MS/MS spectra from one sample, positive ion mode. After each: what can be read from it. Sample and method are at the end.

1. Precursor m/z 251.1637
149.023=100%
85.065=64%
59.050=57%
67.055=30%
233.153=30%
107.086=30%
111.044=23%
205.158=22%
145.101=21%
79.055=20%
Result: Likely formula C15H22O3 ([M+H]+, ion C15H23O3+). (p = 0.91). RT 8.2 min.
Peak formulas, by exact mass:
  m/z 233.153 C15H21O2+ (loss of H2O)
  m/z 205.158 C14H21O+ (loss of CH2O2)
  m/z 145.101 C11H13+ (loss of C4H10O3)
  m/z 111.044 C6H7O2+ (loss of C9H16O)
  m/z 107.086 C8H11+ (loss of C7H12O3)
  m/z 85.065 C5H9O+ (loss of C10H14O2)
  m/z 79.055 C6H7+ (loss of C9H16O3)
  m/z 67.055 C5H7+ (loss of C10H16O3)
  m/z 59.050 C3H7O+ (loss of C12H16O2)

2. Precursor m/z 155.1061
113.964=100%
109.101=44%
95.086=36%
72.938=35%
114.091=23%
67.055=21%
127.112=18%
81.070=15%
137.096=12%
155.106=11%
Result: The ion is C9H15O2+. Much of the strong signal is not assigned to this ion. RT 8.2 min.

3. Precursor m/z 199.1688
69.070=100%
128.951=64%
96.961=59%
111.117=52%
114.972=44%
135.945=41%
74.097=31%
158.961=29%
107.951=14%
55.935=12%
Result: Likely formula C12H22O2 ([M+H]+, ion C12H23O2+). Much of the strong signal is not assigned to this ion. RT 8.3 min.

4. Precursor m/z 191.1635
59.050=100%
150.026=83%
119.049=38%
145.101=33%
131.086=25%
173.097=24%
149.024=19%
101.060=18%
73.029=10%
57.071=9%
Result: Best ion formula, uncertain: C10H23O3+. Much of the strong signal is not assigned to this ion. RT 8.3 min.

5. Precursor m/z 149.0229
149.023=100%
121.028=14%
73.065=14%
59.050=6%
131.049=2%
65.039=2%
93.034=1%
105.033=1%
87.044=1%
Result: The ion is C8H5O3+. RT 8.3 min.

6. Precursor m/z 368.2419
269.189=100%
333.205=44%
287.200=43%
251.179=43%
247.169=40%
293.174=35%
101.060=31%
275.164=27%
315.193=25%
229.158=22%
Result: Likely formula C20H30O5 ([M+NH4]+, ion C20H34NO5+). (p = 0.78). RT 8.3 min.
Peak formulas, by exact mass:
  m/z 333.205 C20H29O4+ (loss of H2O + NH3)
  m/z 315.193 C20H27O3+ (loss of 2 H2O + NH3)
  m/z 293.174 C17H25O4+ (loss of C3H9NO)
  m/z 287.200 C19H27O2+ (loss of CH7NO3)
  m/z 275.164 C17H23O3+ (loss of C3H11NO2)
  m/z 269.189 C19H25O+ (loss of CH9NO4)
  m/z 251.179 C19H23+ (loss of CH11NO5)
  m/z 247.169 C16H23O2+ (loss of C4H11NO3)
  m/z 101.060 C5H9O2+

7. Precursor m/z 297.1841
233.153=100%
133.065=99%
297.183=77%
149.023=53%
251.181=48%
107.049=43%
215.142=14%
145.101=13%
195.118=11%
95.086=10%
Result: Best ion formula, uncertain: C20H25O2+. (p = 0.90). RT 8.3 min.
Peak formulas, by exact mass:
  m/z 297.183 C20H25O2+ precursor
  m/z 233.153 C15H21O2+ (loss of C5H4)
  m/z 215.142 C15H19O+ (loss of C5H6O)
  m/z 195.118 C15H15+ (loss of C5H10O2)
  m/z 145.101 C11H13+ (loss of C9H12O2)
  m/z 133.065 C9H9O+ (loss of C11H16O)
  m/z 107.049 C7H7O+ (loss of C13H18O)
  m/z 95.086 C7H11+
Possible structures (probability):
  Kahweol, CC12C=Cc3occc3C1CCC13CC(CCC12)C(O)(CO)C3 as [M+H-H2O]+: 0.12
  Dimestrol, CCC(=C(CC)c1ccc(OC)cc1)c1ccc(OC)cc1 as [M+H]+: 0.10
  4-[1-(4-hydroxyphenyl)-3,4-dimethylcyclohexyl]phenol, CC1CCC(c2ccc(O)cc2)(c2ccc(O)cc2)CC1C as [M+H]+: 0.04
  other: 0.74

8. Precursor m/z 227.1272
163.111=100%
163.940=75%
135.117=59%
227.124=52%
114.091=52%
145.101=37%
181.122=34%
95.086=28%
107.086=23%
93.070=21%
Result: Mass differences fit CH2O2 to 181.122, CH2O2 + H2O to 163.111, C5H8O4 to 95.086. By mass alone: 135.117 C10H15+, 107.086 C8H11+, 95.086 C7H11+, 93.070 C7H9+. Formula: undetermined. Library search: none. RT 8.3 min.

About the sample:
The study covers: Bacteria, Fungi
Instrument: Q Exactive Plus
Study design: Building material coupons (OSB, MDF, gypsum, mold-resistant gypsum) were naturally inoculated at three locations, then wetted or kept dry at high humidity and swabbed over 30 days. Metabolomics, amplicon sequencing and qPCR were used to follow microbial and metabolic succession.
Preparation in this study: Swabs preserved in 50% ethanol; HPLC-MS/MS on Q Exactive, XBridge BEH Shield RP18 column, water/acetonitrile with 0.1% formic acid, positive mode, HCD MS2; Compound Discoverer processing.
Material: building material coupon swab
Setting: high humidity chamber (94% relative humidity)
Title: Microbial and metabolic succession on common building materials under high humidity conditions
